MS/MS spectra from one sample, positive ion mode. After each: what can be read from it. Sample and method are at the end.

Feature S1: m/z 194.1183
strong (>30%): 135.0444 [C8H7O2+ (C3H9N lost)] 194.1181 [C11H16NO2+ precursor]
medium (5-30%): 58.0657 [C3H8N+] 89.0598 113.9640 125.9644 126.9723 130.0172 131.9511 131.9747 135.1173 [C10H15+ (CHNO2 lost)] 139.1123 [C9H15O+ (C2HNO lost)] 149.9617 172.9778
Assignment: Ion formula probably C11H16NO2+. Retention 315 s.

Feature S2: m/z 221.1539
strong (>30%): 57.0704 [C4H9+ from *C(C)(C)C] 90.9767 178.1229
medium (5-30%): 58.0656 91.0542 [C7H7+] 111.9684 119.0494 [C8H7O+] 135.0443 [C8H7O2+ (C6H14 lost)] 137.0600 [C8H9O2+ (C6H12 lost)] 163.0390 165.0912 [C10H13O2+ from *C1=CC(=O)C=C(C(C)(C)C)C1=O]
weak (<5%): 58.0737 147.0808 [C10H11O+ (C4H10O lost)] 151.0755 [C9H11O2+ (C5H10 lost)]
Assignment: [M+H]+ of C14H20O2, probably 2,6-Di-tert-butyl-1,4-benzoquinone, CC(C)(C)C1=CC(=O)C=C(C(C)(C)C)C1=O. Retention 317 s.
Chance of each structure for C14H20O2 [M+H]+: 0.82 2,6-Di-tert-butyl-1,4-benzoquinone, CC(C)(C)C1=CC(=O)C=C(C(C)(C)C)C1=O | 0.07 CC(C)(C)C1=CC(=O)C(C(C)(C)C)=CC1=O | 0.11 none of these

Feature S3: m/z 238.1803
strong (>30%): 57.0704 [C4H9+] 165.0914 [C10H13O2+ (C4H11N lost)]
medium (5-30%): 90.9767 137.0602 [C8H9O2+] 146.0603 147.0680 151.0756 [C9H11O2+ (C5H13N lost)] 166.0945 221.1537 [C14H21O2+ (NH3 lost)] 222.1570
weak (<5%): 69.0703 89.0597 91.0542 [C7H7+] 183.9581
Assignment: Tentatively 2,6-Di-tert-butyl-1,4-benzoquinone, CC(C)(C)C1=CC(=O)C=C(C(C)(C)C)C1=O (C14H20O2, [M+NH4]+). Retention 317 s.
Chance of each structure for C14H20O2 [M+NH4]+: 0.62 2,6-Di-tert-butyl-1,4-benzoquinone, CC(C)(C)C1=CC(=O)C=C(C(C)(C)C)C1=O | 0.12 CC(C)(C)C1=CC(=O)C(C(C)(C)C)=CC1=O | 0.26 none of these

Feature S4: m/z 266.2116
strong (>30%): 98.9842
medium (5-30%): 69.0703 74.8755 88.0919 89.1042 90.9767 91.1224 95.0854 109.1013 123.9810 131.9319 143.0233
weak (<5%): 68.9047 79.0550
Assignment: Ion formula probably C16H28NO2+. Another ion of the same compound would help confirm this. Much of the strong signal is not assigned to this ion. Retention 317 s.

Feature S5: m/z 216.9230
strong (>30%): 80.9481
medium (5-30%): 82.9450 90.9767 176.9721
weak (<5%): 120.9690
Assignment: Reads as salt cluster ion (C2O2ClF3Na3+). Retention 319 s.

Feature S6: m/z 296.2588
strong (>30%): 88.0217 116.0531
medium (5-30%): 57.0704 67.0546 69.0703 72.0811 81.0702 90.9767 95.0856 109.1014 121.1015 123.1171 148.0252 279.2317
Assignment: Ion formula probably C18H34NO2+. Much of the strong signal is not assigned to this ion. Retention 320 s.

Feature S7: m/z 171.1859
strong (>30%): 100.1122 [C6H14N+ (C4H9N lost)] 142.1468
medium (5-30%): 72.0447 72.0811 [C4H10N+ (C6H13N lost)] 86.0965 [C5H12N+ (C5H11N lost)] 88.9527 89.0710 113.1075 [C6H13N2+ (C4H10 lost)] 128.1437 [C8H18N+ (C2H5N lost)] 131.9302 148.9775 149.9405 150.0144 171.1857 [C10H23N2+ precursor]
Assignment: C10H23N2+; most likely C10H22N2 as [M+H]+. No structure assigned. Retention 323 s.
Chance of each structure for C10H22N2 [M+H]+: 0.17 N,N,N',N'-tetraethylethene-1,2-diamine, CCN(C=CN(CC)CC)CC | 0.83 none of these

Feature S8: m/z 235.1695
strong (>30%): 235.1694 [C15H23O2+ precursor]
medium (5-30%): 57.0704 [C4H9+ from *C(C)(C)C] 90.9768 172.9779 179.1070 [C11H15O2+ from *c1cc(C=O)cc(C(C)(C)C)c1O]
weak (<5%): 61.9166 68.8906 91.8899 172.0053 184.0478 190.9891
Assignment: [M+H]+ of C15H22O2, probably 3,5-Ditert-butyl-4-hydroxybenzaldehyde, CC(C)(C)c1cc(C=O)cc(C(C)(C)C)c1O. Retention 325 s.
Chance of each structure for C15H22O2 [M+H]+: 0.82 3,5-Ditert-butyl-4-hydroxybenzaldehyde, CC(C)(C)c1cc(C=O)cc(C(C)(C)C)c1O | 0.08 3,5-Di-tert-butylsalicylaldehyde, CC(C)(C)c1cc(C=O)c(O)c(C(C)(C)C)c1 | 0.10 none of these

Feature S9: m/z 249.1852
strong (>30%): 193.1229 [C12H17O2+ from *c1cc(C(C)=O)cc(C(C)(C)C)c1O] 249.1851 [C16H25O2+ precursor]
medium (5-30%): 57.0704 [C4H9+ from *C(C)(C)C] 137.0602 [C8H9O2+] 194.1262
weak (<5%): 90.9766 133.0652
Assignment: [M+H]+ of C16H24O2, probably 3',5'-Bis(tert-butyl)-4'-hydroxyacetophenone, CC(=O)c1cc(C(C)(C)C)c(O)c(C(C)(C)C)c1. Retention 325 s.
Chance of each structure for C16H24O2 [M+H]+: 0.75 3',5'-Bis(tert-butyl)-4'-hydroxyacetophenone, CC(=O)c1cc(C(C)(C)C)c(O)c(C(C)(C)C)c1 | 0.03 1-(3,5-ditert-butyl-2-hydroxyphenyl)ethanone, CC(=O)c1cc(C(C)(C)C)cc(C(C)(C)C)c1O | 0.03 7-tert-butyl-2,2,8-trimethyl-3,4-dihydrochromen-6-ol, Cc1c2c(cc(O)c1C(C)(C)C)CCC(C)(C)O2 | 0.19 none of these

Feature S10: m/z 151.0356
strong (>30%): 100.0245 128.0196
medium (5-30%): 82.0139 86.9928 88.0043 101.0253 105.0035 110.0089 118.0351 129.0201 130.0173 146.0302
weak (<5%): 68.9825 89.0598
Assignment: Reads as magnesium adduct ion (MgC5H7N2O2+). Retention 331 s.

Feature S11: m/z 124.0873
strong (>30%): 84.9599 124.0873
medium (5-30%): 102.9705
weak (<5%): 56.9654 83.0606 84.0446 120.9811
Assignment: Ion formula probably C6H10N3+. This spectrum alone may not be enough to confirm it. Retention 334 s.

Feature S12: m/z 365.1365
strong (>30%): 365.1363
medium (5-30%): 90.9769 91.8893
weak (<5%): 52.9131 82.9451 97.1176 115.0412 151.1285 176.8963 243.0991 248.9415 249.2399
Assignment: The ion is C20H22NaO5+. Another ion of the same compound would help confirm this. Retention 334 s.

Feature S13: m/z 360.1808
strong (>30%): 105.0337 [C7H5O+] 163.0755 [C10H11O2+]
medium (5-30%): 164.0789
Assignment: Tentatively Di(propylene glycol) dibenzoate, CC(COCC(C)OC(=O)c1ccccc1)OC(=O)c1ccccc1 (C20H22O5, [M+NH4]+). Class: Benzene and substituted derivatives. Retention 335 s.
Chance of each structure for C20H22O5 [M+NH4]+: 0.63 Di(propylene glycol) dibenzoate, CC(COCC(C)OC(=O)c1ccccc1)OC(=O)c1ccccc1 | 0.14 2-(2-benzoyloxypropoxy)propyl benzoate, CC(COC(=O)c1ccccc1)OCC(C)OC(=O)c1ccccc1 | 0.06 2-(1-benzoyloxypropan-2-yloxy)propyl benzoate, CC(COC(=O)c1ccccc1)OC(C)COC(=O)c1ccccc1 | 0.04 3-(3-benzoyloxypropoxy)propyl benzoate, O=C(OCCCOCCCOC(=O)c1ccccc1)c1ccccc1 | 0.13 none of these

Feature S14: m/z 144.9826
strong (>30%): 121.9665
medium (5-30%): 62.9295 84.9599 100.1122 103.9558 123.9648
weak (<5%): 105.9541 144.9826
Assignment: Likely inorganic or metal-containing ion. Retention 335 s.

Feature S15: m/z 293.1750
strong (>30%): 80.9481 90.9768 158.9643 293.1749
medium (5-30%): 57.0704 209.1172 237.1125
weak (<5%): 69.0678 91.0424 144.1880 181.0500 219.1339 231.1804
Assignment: Ion formula probably C17H25O4+. This spectrum alone may not be enough to confirm it. Much of the strong signal is not assigned to this ion. Retention 336 s.

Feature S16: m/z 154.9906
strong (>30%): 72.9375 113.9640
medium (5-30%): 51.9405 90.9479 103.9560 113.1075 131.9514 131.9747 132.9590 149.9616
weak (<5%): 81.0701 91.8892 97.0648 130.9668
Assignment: Likely inorganic or metal-containing ion. Retention 337 s.

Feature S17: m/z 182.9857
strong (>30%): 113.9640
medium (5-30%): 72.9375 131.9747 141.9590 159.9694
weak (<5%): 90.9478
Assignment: Likely inorganic or metal-containing ion. Retention 340 s.

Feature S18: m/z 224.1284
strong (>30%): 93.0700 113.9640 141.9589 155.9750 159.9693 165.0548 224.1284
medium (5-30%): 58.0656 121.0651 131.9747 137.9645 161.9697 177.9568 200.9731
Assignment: The ion is C12H18NO3+. A better scan would help confirm this. Much of the strong signal is not assigned to this ion. Retention 340 s.

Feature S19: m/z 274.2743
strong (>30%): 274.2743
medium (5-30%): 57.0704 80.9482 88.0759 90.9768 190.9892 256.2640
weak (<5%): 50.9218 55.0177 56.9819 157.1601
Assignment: The ion is C16H36NO2+. Retention 340 s.

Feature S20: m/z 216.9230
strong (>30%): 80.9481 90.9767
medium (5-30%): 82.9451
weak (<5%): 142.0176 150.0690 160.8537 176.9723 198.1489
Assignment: Reads as salt cluster ion (C2O2ClF3Na3+). Retention 342 s.

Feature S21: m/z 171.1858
strong (>30%): 100.1122 [C6H14N+ (C4H9N lost)]
medium (5-30%): 72.0447 72.0811 [C4H10N+ (C6H13N lost)] 86.0966 [C5H12N+ (C5H11N lost)] 88.9526 89.0710 113.1076 [C6H13N2+ (C4H10 lost)] 128.1437 [C8H18N+ (C2H5N lost)] 130.9668 142.1468 148.9773 149.9407 150.0143 171.1859 [C10H23N2+ precursor]
Assignment: C10H23N2+; most likely C10H22N2 as [M+H]+. No structure assigned. Retention 343 s.
Chance of each structure for C10H22N2 [M+H]+: 0.17 N,N,N',N'-tetraethylethene-1,2-diamine, CCN(C=CN(CC)CC)CC | 0.83 none of these

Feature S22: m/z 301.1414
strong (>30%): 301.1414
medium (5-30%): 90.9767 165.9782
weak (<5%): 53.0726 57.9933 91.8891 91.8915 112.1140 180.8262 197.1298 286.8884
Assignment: Ion formula probably C16H22NaO4+. A better scan would help confirm this. Retention 344 s.

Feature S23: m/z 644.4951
strong (>30%): 89.0598 [C4H9O2+] 133.0863 [C6H13O3+]
medium (5-30%): 87.0441 [C4H7O2+] 177.1121 [C8H17O4+]
weak (<5%): 555.7969
Assignment: C32H70NO11+; most likely C32H66O11 as [M+NH4]+. No structure assigned. Retention 350 s.
Chance of each structure for C32H66O11 [M+NH4]+: 0.37 CCCCCCCCCCCCOCCOCCOCCOCCOCCOCCOCCOCCOCCOCCO | 0.06 CC(C)CC(C)CC(CC(C)C)OCCOCCOCCOCCOCCOCCOCCOCCOCCOCCO | 0.04 CCCCCCCCCCC(C)OCCOCCOCCOCCOCCOCCOCCOCCOCCOCCO (in silico) | 0.53 none of these

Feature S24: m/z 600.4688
strong (>30%): 89.0598 [C4H9O2+] 133.0863 [C6H13O3+]
medium (5-30%): 87.0442 [C4H7O2+] 177.1124 [C8H17O4+] 415.2543 [C18H39O10+]
weak (<5%): 134.0899
Assignment: Likely Polidocanol, CCCCCCCCCCCCOCCOCCOCCOCCOCCOCCOCCOCCOCCO or a close isomer (C30H62O10, [M+NH4]+). Class: Organooxygen compounds. Retention 350 s.
Chance of each structure for C30H62O10 [M+NH4]+: 0.84 Polidocanol, CCCCCCCCCCCCOCCOCCOCCOCCOCCOCCOCCOCCOCCO | 0.16 none of these

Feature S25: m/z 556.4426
strong (>30%): 89.0598 [C4H9O2+] 133.0863 [C6H13O3+]
medium (5-30%): 177.1126 [C8H17O4+] 371.2283 [C16H35O9+]
weak (<5%): 87.0441 90.0631 134.0896 283.1757 372.2312
Assignment: Likely Octaethylene glycol monododecyl ether, CCCCCCCCCCCCOCCOCCOCCOCCOCCOCCOCCOCCO or a close isomer (C28H58O9, [M+NH4]+). Retention 351 s.
Chance of each structure for C28H58O9 [M+NH4]+: 0.73 Octaethylene glycol monododecyl ether, CCCCCCCCCCCCOCCOCCOCCOCCOCCOCCOCCOCCO | 0.27 none of these

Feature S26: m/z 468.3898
strong (>30%): 89.0598 133.0863 283.1754 [C12H27O7+]
medium (5-30%): 177.1123 284.1791
weak (<5%): 87.9893 90.0632 134.0897 239.1490 368.4419
Assignment: C24H54NO7+; most likely C24H50O7 as [M+NH4]+. No structure assigned. Retention 353 s.
Chance of each structure for C24H50O7 [M+NH4]+: 0.15 Hexaethylene glycol monododecyl ether, CCCCCCCCCCCCOCCOCCOCCOCCOCCOCCO | 0.05 CCCCCCCCCCC(C)OCCOCCOCCOCCOCCOCCO (in silico) | 0.04 CCCCCCCC(CCCC)OCCOCCOCCOCCOCCOCCO | 0.76 none of these

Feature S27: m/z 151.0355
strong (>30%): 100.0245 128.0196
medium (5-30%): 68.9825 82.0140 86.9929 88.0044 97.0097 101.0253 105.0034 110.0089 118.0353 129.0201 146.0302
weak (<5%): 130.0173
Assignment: Reads as magnesium adduct ion (MgC5H7N2O2+). Retention 354 s.

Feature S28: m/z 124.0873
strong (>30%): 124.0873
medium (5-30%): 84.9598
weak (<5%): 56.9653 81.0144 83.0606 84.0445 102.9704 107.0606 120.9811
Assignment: Ion formula probably C6H10N3+. This spectrum alone may not be enough to confirm it. Retention 354 s.

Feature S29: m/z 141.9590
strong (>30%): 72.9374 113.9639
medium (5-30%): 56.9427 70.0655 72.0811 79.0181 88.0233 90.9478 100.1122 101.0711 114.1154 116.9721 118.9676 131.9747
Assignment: Likely inorganic or metal-containing ion. Retention 355 s.

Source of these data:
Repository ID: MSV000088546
